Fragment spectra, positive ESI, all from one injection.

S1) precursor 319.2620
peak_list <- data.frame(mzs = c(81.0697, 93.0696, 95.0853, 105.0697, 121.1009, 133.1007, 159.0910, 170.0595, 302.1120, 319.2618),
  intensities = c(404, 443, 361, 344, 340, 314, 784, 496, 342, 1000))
Low-mass fragments fit 133.1007 C10H13+, 121.1009 C9H13+, 105.0697 C8H9+, 95.0853 C7H11+, 93.0696 C7H9+, 81.0697 C6H9+. Retention time: 0.7 min.

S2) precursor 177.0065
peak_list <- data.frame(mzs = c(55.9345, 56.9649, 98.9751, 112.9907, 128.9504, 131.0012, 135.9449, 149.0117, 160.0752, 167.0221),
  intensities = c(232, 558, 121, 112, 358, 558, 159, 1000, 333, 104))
Reads as inorganic or metal-containing ion. (p = 0.80). Retention time: 0.7 min.

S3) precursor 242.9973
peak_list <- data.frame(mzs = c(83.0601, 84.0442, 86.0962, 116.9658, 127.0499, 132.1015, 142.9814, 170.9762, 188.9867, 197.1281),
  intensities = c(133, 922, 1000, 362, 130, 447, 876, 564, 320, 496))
Unassigned. Retention time: 0.7 min.

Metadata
Organism: Mus musculus
MS platform: Q Exactive
This injection: health: uninfected; material: stomach tissue; time: 89 days; stomach position: right; method: C8 reverse phase, positive ESI, Q Exactive Plus, ddMS2
Study: Mice GIMap Stomach Positive
